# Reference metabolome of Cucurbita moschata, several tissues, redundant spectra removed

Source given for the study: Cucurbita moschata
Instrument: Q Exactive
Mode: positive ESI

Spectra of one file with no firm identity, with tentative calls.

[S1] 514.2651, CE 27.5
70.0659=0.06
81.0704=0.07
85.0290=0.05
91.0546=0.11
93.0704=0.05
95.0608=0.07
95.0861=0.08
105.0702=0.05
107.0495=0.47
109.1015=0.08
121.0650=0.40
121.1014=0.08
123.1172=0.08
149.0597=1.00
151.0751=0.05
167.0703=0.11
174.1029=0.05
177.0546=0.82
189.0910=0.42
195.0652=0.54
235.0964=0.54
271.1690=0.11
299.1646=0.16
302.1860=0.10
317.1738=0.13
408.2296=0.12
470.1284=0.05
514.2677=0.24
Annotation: Low-mass fragments fit 123.1172 C9H15+, 121.1014 C9H13+, 121.0650 C8H9O+, 109.1015 C8H13+, 107.0495 C7H7O+, 95.0861 C7H11+, 95.0608 C5H7N2+, 91.0546 C7H7+, 81.0704 C6H9+.

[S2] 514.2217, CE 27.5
55.0551=0.26 <C4H7+>
58.9958=0.14 <C2H3S+>
70.0659=0.05 <C4H8N+>
76.0221=0.05 <C2H6NS+>
76.0398=0.03
79.0549=0.02
83.0861=0.41 <C6H11+>
84.0451=0.07 <C4H6NO+>
86.0970=0.03
86.9904=0.11 <C3H3OS+>
88.0221=0.03
95.0495=0.02
99.0557=0.02
101.0964=0.03
107.0495=0.68 <C7H7O+>
116.0167=0.58 <C4H6NOS+>
129.0656=0.04 <C5H9N2O2+>
130.0496=0.03
142.0321=0.04 <C6H8NOS+>
144.0113=0.30 <C5H6NO2S+>
159.0838=0.31 <C8H15OS+>
162.0219=1.00 <C5H8NO3S+>
176.1105=0.04
262.1106=0.64
279.1372=0.46
333.1478=0.19
408.1791=0.27 <C21H28O8+•>
Annotation: Ion formula probably C23H36N3O8S+. Likely class: Carboxylic acids and derivatives.

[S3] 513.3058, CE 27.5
55.0187=0.17 <C3H3O+>
55.0551=0.36 <C4H7+>
57.0343=0.28 <C3H5O+>
57.0707=0.16 <C4H9+>
67.0550=1.00 <C5H7+>
69.0706=0.32 <C5H9+>
79.0549=0.43 <C6H7+>
81.0342=0.14 <C5H5O+>
81.0705=0.69 <C6H9+>
83.0860=0.19 <C6H11+>
85.0291=0.18 <C4H5O2+>
89.0602=0.23 <C4H9O2+>
91.0547=0.35 <C7H7+>
93.0704=0.37 <C7H9+>
95.0861=0.27 <C7H11+>
97.1016=0.19 <C7H13+>
105.0702=0.24 <C8H9+>
107.0860=0.33 <C8H11+>
109.1015=0.62 <C8H13+>
117.0701=0.12 <C9H9+>
119.0857=0.16 <C9H11+>
121.1014=0.15 <C9H13+>
125.0963=0.19 <C8H13O+>
129.0550=0.36 <C6H9O3+>
173.1176=0.13 <C9H17O3+>
229.1432=0.33 <C12H21O4+>
269.1746=0.14 <C15H25O4+>
423.2741=0.14 <C24H39O6+ (loss of C3H6O3)>
Annotation: Ion C27H45O9+, likely [M+H]+ of C27H44O9; structure open.
